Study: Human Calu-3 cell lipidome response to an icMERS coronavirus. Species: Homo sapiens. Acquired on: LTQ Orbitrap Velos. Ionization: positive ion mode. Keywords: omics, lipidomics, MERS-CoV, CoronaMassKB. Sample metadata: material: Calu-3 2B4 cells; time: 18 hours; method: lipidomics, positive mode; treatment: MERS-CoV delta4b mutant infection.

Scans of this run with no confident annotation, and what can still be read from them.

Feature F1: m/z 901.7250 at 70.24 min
95.0854,2 = C7H11+;
109.1011,1 = C8H13+;
184.0734,4 = C9H12O4+•;
239.2372,1 = C16H31O+;
351.2299,7 = C22H32NaO2+;
551.5033,12;
573.4862,9;
602.5173,1;
617.4561,2 = C39H62NaO4+;
623.5043,9;
645.4863,23 = C41H66NaO4+;
646.4898,2;
673.5165,2 = C43H70NaO4+;
901.7247,100 = precursor
-> Ion formula probably C57H98NaO6+.

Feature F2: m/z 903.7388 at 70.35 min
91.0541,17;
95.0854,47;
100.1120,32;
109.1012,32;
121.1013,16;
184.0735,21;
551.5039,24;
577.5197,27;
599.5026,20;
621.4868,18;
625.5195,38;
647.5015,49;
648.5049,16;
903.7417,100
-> Small ions: 121.1013 C9H13+, 109.1012 C8H13+, 100.1120 C6H14N+, 95.0854 C7H11+, 91.0541 C7H7+.

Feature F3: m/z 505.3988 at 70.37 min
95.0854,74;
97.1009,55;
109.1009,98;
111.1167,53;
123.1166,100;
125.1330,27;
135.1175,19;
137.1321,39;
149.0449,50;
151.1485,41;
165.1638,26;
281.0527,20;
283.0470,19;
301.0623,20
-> Formula candidates: C30H53N2O4+ (score 0.66, explains 69%); C28H58O5P+ (score 0.13, explains 75%). If right, neutral C30H52N2O4, [M+H]+. Assuming C30H53N2O4+: fragments: 165.1638 C12H21+, 151.1485 C11H19+, 137.1321 C10H17+, 135.1175 C10H15+, 125.1330 C9H17+, 123.1166 C9H15+, 111.1167 C8H15+, 109.1009 C8H13+, 97.1009 C7H13+, 95.0854 C7H11+.

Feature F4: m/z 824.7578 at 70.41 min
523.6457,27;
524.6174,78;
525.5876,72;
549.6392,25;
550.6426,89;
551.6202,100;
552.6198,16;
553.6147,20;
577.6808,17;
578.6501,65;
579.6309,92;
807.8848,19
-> Ion formula probably C51H100NO6+. The selected precursor is its M+2 isotope peak.

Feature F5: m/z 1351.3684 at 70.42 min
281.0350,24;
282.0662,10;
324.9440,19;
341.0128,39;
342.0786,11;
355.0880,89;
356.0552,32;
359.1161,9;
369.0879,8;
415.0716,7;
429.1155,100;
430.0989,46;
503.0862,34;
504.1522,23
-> Reads as siloxane background ion. This scan alone may not settle the call. Estimated probability 0.93.

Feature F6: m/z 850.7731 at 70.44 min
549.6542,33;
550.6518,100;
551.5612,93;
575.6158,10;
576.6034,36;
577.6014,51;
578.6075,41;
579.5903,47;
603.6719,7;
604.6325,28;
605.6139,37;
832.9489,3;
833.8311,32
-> Ion formula probably C53H102NO6+. The selected precursor is its M+2 isotope peak.

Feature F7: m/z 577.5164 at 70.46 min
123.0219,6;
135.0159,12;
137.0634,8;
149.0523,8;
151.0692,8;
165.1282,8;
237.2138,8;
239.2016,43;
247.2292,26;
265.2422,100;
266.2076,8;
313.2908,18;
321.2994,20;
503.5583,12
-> Ion formula probably C37H69O4+. This scan alone may not settle the call.

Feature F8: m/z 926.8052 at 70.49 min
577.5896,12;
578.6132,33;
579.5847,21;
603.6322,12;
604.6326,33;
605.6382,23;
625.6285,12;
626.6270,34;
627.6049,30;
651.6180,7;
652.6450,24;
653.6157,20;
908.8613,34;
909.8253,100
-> Composition C59H106NO6+; not identified further. The selected precursor is its M+2 isotope peak.

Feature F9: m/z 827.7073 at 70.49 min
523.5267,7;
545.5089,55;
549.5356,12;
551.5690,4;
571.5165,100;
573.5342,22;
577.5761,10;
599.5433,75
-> Composition C51H96NaO6+; not identified further. This scan alone may not settle the call.

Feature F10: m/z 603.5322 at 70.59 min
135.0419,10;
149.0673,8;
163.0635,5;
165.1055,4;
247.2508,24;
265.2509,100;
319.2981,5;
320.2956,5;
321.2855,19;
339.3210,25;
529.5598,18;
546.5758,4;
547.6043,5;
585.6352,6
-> Composition C39H71O4+; not identified further. This scan alone may not settle the call.

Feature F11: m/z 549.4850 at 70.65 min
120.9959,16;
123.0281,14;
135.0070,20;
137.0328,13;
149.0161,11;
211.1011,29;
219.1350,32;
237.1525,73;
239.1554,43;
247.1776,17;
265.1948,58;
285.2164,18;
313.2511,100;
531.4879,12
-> Composition C35H65O4+; not identified further. This scan alone may not settle the call. Some main peaks are unassigned, so the spectrum may be mixed.

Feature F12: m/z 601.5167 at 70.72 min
93.0697,13 = C7H9+;
95.0854,55 = C7H11+;
97.1010,17 = C7H13+;
107.0855,13 = C8H11+;
109.1011,38 = C8H13+;
121.1012,28 = C9H13+;
123.1168,22 = C9H15+;
135.1169,25 = C10H15+;
137.1326,10 = C10H17+;
149.1327,17 = C11H17+;
163.1483,10 = C12H19+;
263.2372,20 = C18H31O+;
265.2528,15 = C18H33O+;
601.5197,100 = precursor
-> Ion formula probably C39H69O4+. Estimated probability 0.85.

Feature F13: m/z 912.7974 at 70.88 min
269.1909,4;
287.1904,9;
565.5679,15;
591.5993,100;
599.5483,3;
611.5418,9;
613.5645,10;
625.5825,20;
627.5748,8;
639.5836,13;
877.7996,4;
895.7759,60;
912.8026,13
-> Ion formula probably C58H106NO6+. This scan alone may not settle the call.

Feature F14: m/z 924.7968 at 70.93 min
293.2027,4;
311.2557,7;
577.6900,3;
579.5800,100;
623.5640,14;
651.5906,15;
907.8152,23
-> Ion formula probably C59H106NO6+.

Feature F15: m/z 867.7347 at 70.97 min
95.0854,30 = C7H11+;
97.1011,13 = C7H13+;
109.1012,20 = C8H13+;
121.1013,15 = C9H13+;
123.1169,12 = C9H15+;
135.1170,16 = C10H15+;
265.2529,12 = C18H33O+;
563.5040,43;
577.5194,29;
585.4858,20;
589.5195,27;
599.5012,13;
611.5007,15 = C38H68NaO4+;
867.7419,100 = precursor
-> Ion formula probably C54H100NaO6+. This ion alone may not settle the call. Estimated probability 0.59.

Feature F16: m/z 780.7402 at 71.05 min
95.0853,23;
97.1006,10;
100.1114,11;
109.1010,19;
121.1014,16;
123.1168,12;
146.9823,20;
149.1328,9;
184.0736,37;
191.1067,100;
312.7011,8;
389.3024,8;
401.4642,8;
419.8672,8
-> Small ions: 149.1328 C11H17+, 123.1168 C9H15+, 121.1014 C9H13+, 109.1010 C8H13+, 97.1006 C7H13+, 95.0853 C7H11+.

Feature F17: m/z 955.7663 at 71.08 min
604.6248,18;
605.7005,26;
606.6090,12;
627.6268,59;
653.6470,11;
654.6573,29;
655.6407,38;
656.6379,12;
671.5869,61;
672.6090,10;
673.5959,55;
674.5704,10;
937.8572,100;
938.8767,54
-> Composition C61H104NaO6+; not identified further. This scan alone may not settle the call.

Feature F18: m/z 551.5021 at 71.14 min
95.0855,22 = C7H11+;
97.1011,7 = C7H13+;
109.1012,17 = C8H13+;
111.1169,3 = C8H15+;
123.1170,11 = C9H15+;
125.1327,2 = C9H17+;
137.1328,6 = C10H17+;
151.1485,3 = C11H19+;
165.1641,2 = C12H21+;
221.2270,4 = C16H29+;
239.2375,22 = C16H31O+;
240.2409,3;
296.3319,2;
551.5042,100 = precursor
-> Composition C35H67O4+; not identified further. Class: Glycerolipids. Estimated probability 1.00.

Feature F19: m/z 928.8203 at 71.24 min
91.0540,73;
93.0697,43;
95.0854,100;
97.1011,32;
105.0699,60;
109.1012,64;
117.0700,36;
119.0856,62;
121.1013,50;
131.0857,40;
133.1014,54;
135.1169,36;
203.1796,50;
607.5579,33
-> Ion formula probably C59H108NO6+.

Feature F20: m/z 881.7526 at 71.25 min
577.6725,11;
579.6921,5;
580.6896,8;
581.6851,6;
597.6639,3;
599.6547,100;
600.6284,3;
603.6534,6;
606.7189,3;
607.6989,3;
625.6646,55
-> Composition C55H102NaO6+; not identified further. This scan alone may not settle the call.

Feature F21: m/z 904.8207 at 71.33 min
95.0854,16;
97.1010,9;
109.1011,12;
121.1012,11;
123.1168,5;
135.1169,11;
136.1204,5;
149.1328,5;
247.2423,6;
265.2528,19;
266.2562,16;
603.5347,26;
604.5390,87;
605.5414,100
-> Ion formula probably C57H108NO6+. The selected precursor is its M+2 isotope peak.

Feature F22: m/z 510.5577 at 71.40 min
272.2950,78 = C17H38NO+;
282.3158,5 = C19H40N+;
300.3264,5 = C19H42NO+;
338.3784,67 = C23H48N+;
339.3860,4;
340.3939,40 = C23H50N+;
356.3889,100 = C23H50NO+;
466.5358,4;
510.5610,70 = precursor
-> C34H72NO+; most likely C34H72NO as [M]+. No structure assigned. Estimated probability 0.77.
Possible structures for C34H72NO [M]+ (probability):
  CCCCCCCCCCCCCCCCC[N+](CCO)(CCCC)CCCCCCCCCCC (in silico), p=0.14
  none of these, p=0.86

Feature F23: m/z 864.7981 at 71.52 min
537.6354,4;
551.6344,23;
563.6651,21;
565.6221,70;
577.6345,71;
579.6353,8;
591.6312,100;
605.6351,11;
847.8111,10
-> Ion formula probably C54H106NO6+. This scan alone may not settle the call.

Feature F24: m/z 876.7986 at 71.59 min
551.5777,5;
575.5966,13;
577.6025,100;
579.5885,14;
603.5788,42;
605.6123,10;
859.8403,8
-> Composition C55H106NO6+; not identified further. This scan alone may not settle the call.

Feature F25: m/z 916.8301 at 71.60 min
589.6421,12;
603.6193,55;
617.6247,100 = C42H81O2+;
631.6488,10;
633.6198,3;
899.8944,22
-> Ion formula probably C58H110NO6+.

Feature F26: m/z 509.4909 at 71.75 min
95.0854,34 = C7H11+;
97.1011,16 = C7H13+;
99.1168,13 = C7H15+;
109.1012,23 = C8H13+;
111.1167,15 = C8H15+;
123.1168,16 = C9H15+;
211.2059,39 = C14H27O+;
229.2162,9 = C14H29O2+;
269.2475,18 = C17H33O2+;
273.9770,12;
315.0034,12;
348.8747,13;
450.9788,71;
509.4935,100 = precursor
-> Ion formula probably C33H65O3+. This scan alone may not settle the call. Estimated probability 0.80.

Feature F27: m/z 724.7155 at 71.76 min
257.2474,30 = C16H33O2+;
285.2791,32 = C18H37O2+;
311.2946,96 = C20H39O2+;
339.3259,100 = C22H43O2+;
353.3416,23 = C23H45O2+;
367.3571,43 = C24H47O2+;
369.3731,27 = C24H49O2+;
381.3728,17 = C25H49O2+;
395.3875,36 = C26H51O2+;
397.4040,26 = C26H53O2+;
409.4036,21 = C27H53O2+;
423.4198,84 = C28H55O2+;
437.4349,21 = C29H57O2+;
451.4512,79 = C30H59O2+
-> [M+NH4]+ of C46H90O4; a weak lead is 2-hexadecanoyloxytetradecyl hexadecanoate, CCCCCCCCCCCCCCCC(=O)OCC(CCCCCCCCCCCC)OC(=O)CCCCCCCCCCCCCCC or something close to it. Estimated probability 0.51.

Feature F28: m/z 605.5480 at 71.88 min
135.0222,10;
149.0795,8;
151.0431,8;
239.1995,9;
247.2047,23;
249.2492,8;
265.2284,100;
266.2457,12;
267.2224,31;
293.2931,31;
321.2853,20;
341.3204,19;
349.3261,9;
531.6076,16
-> Composition C39H73O4+; not identified further. This scan alone may not settle the call. Some main peaks are unassigned, so the spectrum may be mixed.

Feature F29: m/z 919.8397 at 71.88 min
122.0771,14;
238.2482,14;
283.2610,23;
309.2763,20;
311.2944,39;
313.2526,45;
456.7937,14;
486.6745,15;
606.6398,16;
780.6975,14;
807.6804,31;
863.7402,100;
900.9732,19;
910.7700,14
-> Ion formula probably C57H111N2O6+. This ion alone may not settle the call.
